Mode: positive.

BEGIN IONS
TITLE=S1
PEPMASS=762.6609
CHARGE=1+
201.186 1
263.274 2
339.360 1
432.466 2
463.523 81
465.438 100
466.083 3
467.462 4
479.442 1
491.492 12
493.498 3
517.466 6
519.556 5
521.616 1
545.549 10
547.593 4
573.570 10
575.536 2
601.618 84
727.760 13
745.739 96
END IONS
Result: Ion formula C47H88NO6+; adduct and structure open. This scan alone may not settle the call. Retention 25.5 min.

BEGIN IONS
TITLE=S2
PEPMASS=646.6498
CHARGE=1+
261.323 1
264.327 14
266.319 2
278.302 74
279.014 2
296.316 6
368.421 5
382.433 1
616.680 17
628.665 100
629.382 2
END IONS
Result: Ion formula C43H84NO2+; adduct and structure open. This scan alone may not settle the call. Much of the strong signal is not assigned to this ion. Retention 25.5 min.

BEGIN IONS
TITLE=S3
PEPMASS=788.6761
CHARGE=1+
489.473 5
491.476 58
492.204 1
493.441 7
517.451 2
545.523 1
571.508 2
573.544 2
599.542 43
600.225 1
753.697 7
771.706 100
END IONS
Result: Tentative composition C49H90NO6+. This scan alone may not settle the call. Much of the strong signal is not assigned to this ion. Retention 25.6 min.

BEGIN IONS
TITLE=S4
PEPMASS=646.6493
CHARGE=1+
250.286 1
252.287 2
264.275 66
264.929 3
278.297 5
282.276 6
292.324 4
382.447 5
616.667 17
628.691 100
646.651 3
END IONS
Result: Ion formula C43H84NO2+; adduct and structure open. This scan alone may not settle the call. Much of the strong signal is not assigned to this ion. Retention 25.7 min.

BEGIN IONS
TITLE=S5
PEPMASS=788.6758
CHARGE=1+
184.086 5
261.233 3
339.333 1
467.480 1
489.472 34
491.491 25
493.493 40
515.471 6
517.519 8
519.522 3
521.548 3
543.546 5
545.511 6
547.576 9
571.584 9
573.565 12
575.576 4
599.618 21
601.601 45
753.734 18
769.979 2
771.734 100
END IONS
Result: Tentative composition C49H90NO6+. Much of the strong signal is not assigned to this ion. Retention 25.7 min.

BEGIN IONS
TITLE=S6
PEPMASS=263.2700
104.992 4
132.139 100 C7H18NO+
146.155 2
245.153 1
END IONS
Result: Tentative composition C14H35N2O2+. Retention 25.8 min.

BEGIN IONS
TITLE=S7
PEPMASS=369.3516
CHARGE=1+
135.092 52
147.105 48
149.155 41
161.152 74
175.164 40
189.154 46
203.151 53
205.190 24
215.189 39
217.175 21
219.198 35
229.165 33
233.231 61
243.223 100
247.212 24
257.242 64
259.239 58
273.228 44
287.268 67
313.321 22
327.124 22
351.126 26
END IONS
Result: Tentative composition C27H45+. This scan alone may not settle the call. Much of the strong signal is not assigned to this ion. Retention 25.8 min.

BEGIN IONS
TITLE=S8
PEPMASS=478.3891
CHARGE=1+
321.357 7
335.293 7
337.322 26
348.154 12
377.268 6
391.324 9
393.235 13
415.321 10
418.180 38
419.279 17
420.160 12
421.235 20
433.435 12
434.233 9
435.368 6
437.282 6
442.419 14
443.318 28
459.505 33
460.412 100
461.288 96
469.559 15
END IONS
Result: Tentative composition C29H52NO4+. This scan alone may not settle the call. Much of the strong signal is not assigned to this ion. Retention 25.9 min.

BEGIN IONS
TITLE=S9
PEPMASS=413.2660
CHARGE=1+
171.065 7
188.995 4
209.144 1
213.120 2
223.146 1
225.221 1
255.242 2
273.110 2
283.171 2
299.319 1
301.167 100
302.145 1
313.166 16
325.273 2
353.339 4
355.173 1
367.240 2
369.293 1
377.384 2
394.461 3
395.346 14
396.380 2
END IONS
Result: Ion formula C24H38NaO4+; adduct and structure open. Another ion of the same compound would help confirm this. Retention 25.9 min.

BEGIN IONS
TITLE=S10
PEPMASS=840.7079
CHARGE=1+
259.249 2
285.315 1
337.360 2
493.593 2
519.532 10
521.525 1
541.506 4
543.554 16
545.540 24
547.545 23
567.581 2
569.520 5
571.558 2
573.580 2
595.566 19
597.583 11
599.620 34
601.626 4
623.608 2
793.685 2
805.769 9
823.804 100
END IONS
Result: Tentative composition C53H94NO6+. Retention 26.0 min.

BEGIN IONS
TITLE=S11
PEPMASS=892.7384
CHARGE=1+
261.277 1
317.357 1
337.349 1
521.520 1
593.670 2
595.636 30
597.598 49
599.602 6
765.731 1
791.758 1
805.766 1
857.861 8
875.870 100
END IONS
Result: Tentative composition C57H98NO6+. Much of the strong signal is not assigned to this ion. Retention 26.0 min.

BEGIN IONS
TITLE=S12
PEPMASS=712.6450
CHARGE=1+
411.411 11
439.414 100 C28H55O3+
440.035 3
467.489 40
495.520 54
523.580 19 C36H75O+
551.577 28 C37H75O2+
579.599 2
676.761 1
693.835 4
694.791 10
END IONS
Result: Tentative composition C43H86NO6+. Retention 26.1 min.

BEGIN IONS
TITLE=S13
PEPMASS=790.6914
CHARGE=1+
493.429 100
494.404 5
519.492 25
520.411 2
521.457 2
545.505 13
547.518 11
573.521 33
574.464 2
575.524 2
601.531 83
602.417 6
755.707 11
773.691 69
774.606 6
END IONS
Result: Ion formula C49H92NO6+; adduct and structure open. Retention 26.1 min.

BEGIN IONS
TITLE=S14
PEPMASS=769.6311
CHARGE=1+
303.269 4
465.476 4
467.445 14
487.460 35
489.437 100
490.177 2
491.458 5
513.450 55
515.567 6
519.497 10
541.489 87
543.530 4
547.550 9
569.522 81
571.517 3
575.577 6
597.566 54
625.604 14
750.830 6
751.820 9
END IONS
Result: Ion formula C47H86NaO6+; adduct and structure open. This scan alone may not settle the call. Retention 26.1 min.

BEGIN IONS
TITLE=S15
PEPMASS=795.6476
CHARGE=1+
95.085 2 C7H11+
109.101 1 C8H13+
155.143 2 C10H19O+
265.253 1 C18H33O+
491.411 9 C31H55O4+
492.414 2
493.426 13 C31H57O4+
494.429 2
513.392 10
514.396 2
515.408 12
516.411 2
519.442 2 C33H59O4+
541.424 2
567.439 1 C35H60NaO4+
573.490 2 C37H65O4+
595.471 2 C37H64NaO4+
601.520 7 C39H69O4+
602.523 2
623.503 8 C39H68NaO4+
624.506 2
795.649 100 C49H88NaO6+ (precursor)
END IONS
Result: Tentative composition C49H88NaO6+. Retention 26.1 min.

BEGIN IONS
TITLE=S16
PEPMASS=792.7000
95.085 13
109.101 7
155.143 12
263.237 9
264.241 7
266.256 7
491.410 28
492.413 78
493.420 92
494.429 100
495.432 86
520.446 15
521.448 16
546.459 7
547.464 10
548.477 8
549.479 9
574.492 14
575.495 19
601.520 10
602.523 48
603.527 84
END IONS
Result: By mass alone: 155.143 C10H19O+, 109.101 C8H13+, 95.085 C7H11+. Retention 26.1 min.

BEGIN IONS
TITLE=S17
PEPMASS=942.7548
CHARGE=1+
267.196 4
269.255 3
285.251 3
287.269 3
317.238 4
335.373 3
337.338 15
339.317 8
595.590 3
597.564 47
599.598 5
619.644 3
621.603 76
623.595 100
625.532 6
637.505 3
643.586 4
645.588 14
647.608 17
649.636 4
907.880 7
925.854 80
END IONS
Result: Tentative composition C61H100NO6+. Retention 26.2 min.

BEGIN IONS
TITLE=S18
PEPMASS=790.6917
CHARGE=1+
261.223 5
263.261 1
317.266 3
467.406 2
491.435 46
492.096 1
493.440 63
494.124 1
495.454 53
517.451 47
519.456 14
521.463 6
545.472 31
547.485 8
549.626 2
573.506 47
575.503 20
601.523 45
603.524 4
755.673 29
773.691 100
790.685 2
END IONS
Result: Ion formula C49H92NO6+; adduct and structure open. This scan alone may not settle the call. Retention 26.2 min.

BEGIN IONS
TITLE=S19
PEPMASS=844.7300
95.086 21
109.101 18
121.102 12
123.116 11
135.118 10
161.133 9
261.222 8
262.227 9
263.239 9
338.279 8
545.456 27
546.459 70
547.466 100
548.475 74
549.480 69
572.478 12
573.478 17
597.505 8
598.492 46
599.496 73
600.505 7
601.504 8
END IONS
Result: Tentative composition C53H96NO6+. What was isolated is the M+2 isotope of that ion. Retention 26.4 min.

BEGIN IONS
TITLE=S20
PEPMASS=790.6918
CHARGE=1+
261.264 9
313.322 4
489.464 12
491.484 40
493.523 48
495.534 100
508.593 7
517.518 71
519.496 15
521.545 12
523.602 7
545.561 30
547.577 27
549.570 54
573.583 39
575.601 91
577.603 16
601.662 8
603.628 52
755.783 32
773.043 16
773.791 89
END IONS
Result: Tentative composition C49H92NO6+. This scan alone may not settle the call. Retention 26.4 min.

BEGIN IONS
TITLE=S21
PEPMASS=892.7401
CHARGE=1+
285.250 3
293.222 3
311.242 6
317.216 4
337.321 2
545.541 3
547.510 100 C36H67O3+
549.486 2
571.525 9 C42H67+
573.515 21 C37H67NO3+•
575.547 2
593.510 4
595.510 12 C40H67O3+
597.470 6
599.554 3
601.485 2
619.530 9 C39H71O5+
621.507 5 C38H69O6+
635.511 2
647.540 15 C44H71O3+
857.770 4
875.753 52
END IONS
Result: Tentative composition C57H98NO6+. This scan alone may not settle the call. Retention 26.4 min.

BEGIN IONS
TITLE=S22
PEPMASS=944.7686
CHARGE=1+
293.286 2
311.320 3
319.295 1
337.329 4
573.527 2
597.674 9
599.577 100 C41H75O2+
600.312 2
601.575 4 C37H77O5+
623.595 7 C40H79O4+
625.600 4
645.599 1
647.591 28
649.629 3
909.828 4
927.228 3
927.891 43
END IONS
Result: Likely formula C61H98O6 ([M+NH4]+, ion C61H102NO6+). This scan alone may not settle the call. Retention 26.5 min.

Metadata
Mass spectrometer: LTQ Velos ETD
Preparation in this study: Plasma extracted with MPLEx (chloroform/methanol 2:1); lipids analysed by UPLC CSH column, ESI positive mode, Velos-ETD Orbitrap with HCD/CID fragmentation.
Method: LC-MS/MS lipidomics, positive mode
Run type: pooled QC
Title: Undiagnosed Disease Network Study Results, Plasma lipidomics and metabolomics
